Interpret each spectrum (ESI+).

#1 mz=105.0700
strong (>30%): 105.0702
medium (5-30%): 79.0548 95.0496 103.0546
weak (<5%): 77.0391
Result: The ion is C8H9+. tR 343 s.

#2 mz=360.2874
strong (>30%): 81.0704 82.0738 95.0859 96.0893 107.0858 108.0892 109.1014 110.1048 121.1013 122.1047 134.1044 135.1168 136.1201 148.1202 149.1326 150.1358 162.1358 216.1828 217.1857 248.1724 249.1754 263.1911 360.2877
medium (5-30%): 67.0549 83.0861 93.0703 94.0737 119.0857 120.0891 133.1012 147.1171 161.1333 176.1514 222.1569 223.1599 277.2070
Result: Fragments with one fitting formula: 149.1326 C11H17+, 147.1171 C11H15+, 135.1168 C10H15+, 133.1012 C10H13+, 121.1013 C9H13+, 119.0857 C9H11+, 109.1014 C8H13+, 107.0858 C8H11+, 95.0859 C7H11+, 93.0703 C7H9+, 83.0861 C6H11+, 81.0704 C6H9+, 67.0549 C5H7+. tR 346 s.

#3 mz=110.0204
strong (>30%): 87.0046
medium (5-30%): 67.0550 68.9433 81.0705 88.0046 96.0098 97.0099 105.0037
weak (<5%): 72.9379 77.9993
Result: Likely magnesium adduct ion: MgC2H4N3O+. A better scan would help confirm this. tR 335 s.

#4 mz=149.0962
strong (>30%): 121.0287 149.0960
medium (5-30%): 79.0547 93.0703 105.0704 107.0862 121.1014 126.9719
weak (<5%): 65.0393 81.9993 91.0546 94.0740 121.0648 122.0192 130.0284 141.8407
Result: The ion is C10H13O+. tR 337 s.
Assigned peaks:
  65.0393 C5H5+ (C5H8O lost)
  79.0547 C6H7+ (C4H6O lost)
  91.0546 C7H7+ (C3H6O lost)
  93.0703 C7H9+ (C3H4O lost)
  105.0704 C8H9+ (C2H4O lost)
  107.0862 C8H11+ (C2H2O lost)
  121.0648 C8H9O+ (C2H4 lost)
  121.1014 C9H13+ (CO lost)
  149.0960 precursor

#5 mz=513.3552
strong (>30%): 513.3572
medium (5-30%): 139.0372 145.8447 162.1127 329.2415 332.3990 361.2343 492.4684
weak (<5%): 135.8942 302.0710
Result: Best ion formula, uncertain: C30H50NaO5+. tR 349 s.

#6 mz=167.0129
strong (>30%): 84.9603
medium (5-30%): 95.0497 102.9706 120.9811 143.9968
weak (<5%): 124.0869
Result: Likely inorganic or metal-containing ion. tR 338 s.

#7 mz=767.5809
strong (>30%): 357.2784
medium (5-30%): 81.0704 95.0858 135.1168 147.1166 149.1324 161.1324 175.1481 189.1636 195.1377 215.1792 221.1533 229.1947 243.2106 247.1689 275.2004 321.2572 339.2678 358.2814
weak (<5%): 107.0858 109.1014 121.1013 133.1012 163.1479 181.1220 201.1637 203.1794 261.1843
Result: Tentatively CC(CCC(=O)OC1CCC2(C)C(CCC3C2CC(O)C2(C)C(C(C)CCC(=O)O)CCC32)C1)C1CCC2C3CCC4CC(O)CCC4(C)C3CC(O)C12C or a related isomer (C48H78O7, [M+H]+). tR 345 s.
Assigned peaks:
  81.0704 C6H9+
  95.0858 C7H11+
  107.0858 C8H11+
  109.1014 C8H13+
  121.1013 C9H13+
  135.1168 C10H15+
  147.1166 C11H15+
  149.1324 C11H17+
  161.1324 C12H17+
  163.1479 C12H19+
  175.1481 C13H19+
  189.1636 C14H21+
  195.1377 C12H19O2+
  215.1792 C16H23+
  221.1533 C14H21O2+
  229.1947 C17H25+
  243.2106 C18H27+
  247.1689 C16H23O2+
  275.2004 C18H27O2+
  321.2572 C24H33+
  339.2678 C24H35O+
  357.2784 C24H37O2+

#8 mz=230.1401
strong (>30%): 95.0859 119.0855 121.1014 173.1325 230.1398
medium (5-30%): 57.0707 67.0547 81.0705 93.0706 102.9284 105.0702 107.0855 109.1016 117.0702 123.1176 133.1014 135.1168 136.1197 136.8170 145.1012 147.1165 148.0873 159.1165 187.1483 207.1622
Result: Best ion formula, uncertain: C12H16N5+. Another ion of the same compound would help confirm this. tR 342 s.
Assigned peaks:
  57.0707 C4H9+
  67.0547 C5H7+
  81.0705 C6H9+
  93.0706 C7H9+
  95.0859 C7H11+
  105.0702 C8H9+
  107.0855 C8H11+
  109.1016 C8H13+
  117.0702 C9H9+
  119.0855 C9H11+
  121.1014 C9H13+
  148.0873 C8H10N3+ (C4H6N2 lost)
  230.1398 precursor

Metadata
Sample origin: Rattus norvegicus
Mass spectrometer: Q Exactive
Sample: treatment: prebiotic diet (GOS and polydextrose); strain: Sprague Dawley; method: C18 reverse phase, positive mode, Q Exactive; latitude and longitude as deposited: 42.06 N, 87.67 W; sleep: ad libitum; material: feces; time: time point 4; extract: methanol-water methanol-water (1:1)
Project: ONR Primary - Stool and Plasma
